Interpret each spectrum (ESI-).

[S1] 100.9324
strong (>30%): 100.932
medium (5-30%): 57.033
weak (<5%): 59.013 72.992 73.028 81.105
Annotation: No formula scored well. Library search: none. Retention time: 79 s. Energy setting: 30.

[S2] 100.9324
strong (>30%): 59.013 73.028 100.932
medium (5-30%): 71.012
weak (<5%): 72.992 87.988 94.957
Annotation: No formula scored well. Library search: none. The spectrum may be mixed. Retention time: 85 s. Energy setting: 30.

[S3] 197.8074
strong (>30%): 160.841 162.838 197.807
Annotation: Likely inorganic or metal-containing ion. A better scan would help confirm this. Confidence 0.74. Retention time: 89 s. Energy setting: 30.

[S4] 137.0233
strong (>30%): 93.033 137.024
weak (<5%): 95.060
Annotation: C7H5O3-; most likely C7H6O3 as [M-H]-. No structure assigned. A better scan would help confirm this. Confidence 0.75. Retention time: 90 s. Energy setting: 30.
Annotated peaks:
- 93.033 = C6H5O-
- 137.024 = C7H5O3- precursor
Candidates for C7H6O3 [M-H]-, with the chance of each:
- Salicylic acid, O=C(O)c1ccccc1O 0.23
- 4-Hydroxybenzoic acid, O=C(O)c1ccc(O)cc1 0.12
- O=C(O)C1=CC(=CO)C=C1 0.07
- 3-hydroxybenzoic acid, O=C(O)c1cccc(O)c1 0.07
- something else 0.51

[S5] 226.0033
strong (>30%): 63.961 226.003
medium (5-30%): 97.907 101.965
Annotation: Likely inorganic or metal-containing ion. A better scan would help confirm this. Confidence 0.77. Retention time: 85 s. Energy setting: 30.

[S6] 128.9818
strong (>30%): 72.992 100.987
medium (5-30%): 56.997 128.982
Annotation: C4HO5-; most likely C4H2O5 as [M-H]-. No structure assigned. Confidence 0.76. Retention time: 83 s. Energy setting: 30.
Annotated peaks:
- 56.997 = C2HO2-
- 72.992 = C2HO3-
- 100.987 = C3HO4-
- 128.982 = C4HO5- precursor

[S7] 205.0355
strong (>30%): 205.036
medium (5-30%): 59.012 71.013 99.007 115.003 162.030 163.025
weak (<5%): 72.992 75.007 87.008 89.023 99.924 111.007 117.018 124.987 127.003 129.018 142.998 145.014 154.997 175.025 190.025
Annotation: Mass differences fit C5H8O4 to 72.992. Fragments with one fitting formula: 142.998 C5H3O5-, 127.003 C5H3O4-, 115.003 C4H3O4-, 89.023 C3H5O3-, 87.008 C3H3O3-, 75.007 C2H3O3-, 72.992 C2HO3-, 71.013 C3H3O2-, 59.012 C2H3O2-. No formula scored well. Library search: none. Retention time: 91 s. Energy setting: 30.

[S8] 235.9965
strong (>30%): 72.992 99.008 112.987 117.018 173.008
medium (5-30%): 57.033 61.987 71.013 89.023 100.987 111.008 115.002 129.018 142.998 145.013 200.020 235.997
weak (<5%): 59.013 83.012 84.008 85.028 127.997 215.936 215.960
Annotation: Best ion formula, uncertain: C7H7ClNO6-. Confidence 0.66. Retention time: 82 s. Energy setting: 30.
Annotated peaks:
- 57.033 = C3H5O-
- 59.013 = C2H3O2-
- 71.013 = C3H3O2-
- 72.992 = C2HO3-
- 89.023 = C3H5O3-
- 99.008 = C4H3O3-
- 100.987 = C3HO4-
- 111.008 = C5H3O3-
- 112.987 = C4HO4-
- 115.002 = C4H3O4-
- 117.018 = C4H5O4-
- 129.018 = C5H5O4-
- 142.998 = C5H3O5-
- 145.013 = C5H5O5-
- 173.008 = C6H5O6-
- 235.997 = C7H7ClNO6- precursor

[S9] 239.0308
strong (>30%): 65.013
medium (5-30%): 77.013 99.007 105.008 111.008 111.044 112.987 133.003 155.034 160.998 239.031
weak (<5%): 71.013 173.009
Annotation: C9H7N2O6-; most likely C9H8N2O6 as [M-H]-. No structure assigned. Confidence 0.70. Retention time: 89 s. Energy setting: 30.
Annotated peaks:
- 65.013 = C3HN2-
- 77.013 = C4HN2-
- 99.007 = C4H3O3-
- 111.008 = C5H3O3-
- 111.044 = C6H7O2-
- 112.987 = C4HO4-
- 155.034 = C7H7O4-
- 239.031 = C9H7N2O6- precursor

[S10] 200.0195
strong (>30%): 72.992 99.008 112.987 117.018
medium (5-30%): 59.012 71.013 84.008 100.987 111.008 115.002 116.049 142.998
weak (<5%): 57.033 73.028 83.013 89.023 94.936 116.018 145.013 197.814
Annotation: Ranked ion formulas (unconfirmed): C7H6NO6-, score 0.90. If right, neutral C7H7NO6, [M-H]-. If C7H6NO6-: main product ions: 142.998 C5H3O5-, 117.018 C4H5O4-, 115.002 C4H3O4-, 112.987 C4HO4-, 111.008 C5H3O3-, 100.987 C3HO4-, 99.008 C4H3O3-, 84.008 C3H2NO2-, 83.013 C4H3O2-, 72.992 C2HO3-, 71.013 C3H3O2-, 59.012 C2H3O2-. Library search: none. Retention time: 83 s. Energy setting: 30.

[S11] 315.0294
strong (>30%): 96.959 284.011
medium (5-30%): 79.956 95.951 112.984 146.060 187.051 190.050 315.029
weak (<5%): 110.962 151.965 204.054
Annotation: Best ion formula, uncertain: C11H11N2O7S-. Confidence 0.66. Retention time: 75 s. Energy setting: 30.
Annotated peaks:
- 96.959 = HO4S-
- 146.060 = C9H8NO-
- 187.051 = C10H7N2O2-
- 190.050 = C10H8NO3-
- 315.029 = C11H11N2O7S- precursor

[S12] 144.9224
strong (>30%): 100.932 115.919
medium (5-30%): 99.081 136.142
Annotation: Likely inorganic or metal-containing ion. Confidence 0.80. Retention time: 89 s. Energy setting: 30.

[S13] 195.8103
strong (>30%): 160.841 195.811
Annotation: Likely inorganic or metal-containing ion. A better scan would help confirm this. Confidence 0.78. Retention time: 89 s. Energy setting: 30.

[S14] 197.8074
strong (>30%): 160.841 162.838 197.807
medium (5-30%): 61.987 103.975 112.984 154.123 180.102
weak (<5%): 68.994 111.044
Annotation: Likely inorganic or metal-containing ion. Confidence 0.80. Retention time: 79 s. Energy setting: 30.

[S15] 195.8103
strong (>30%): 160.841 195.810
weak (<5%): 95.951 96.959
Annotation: Likely inorganic or metal-containing ion. Confidence 0.80. Retention time: 80 s. Energy setting: 30.

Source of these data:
Sample origin: Arabidopsis thaliana
Mass spectrometer: Thermo Q Exactive HF hybrid Orbitrap
Method: HILIC amide, negative mode
Material: plant tissue
Project: Arabidopsis Nit1 knockout metabolomics
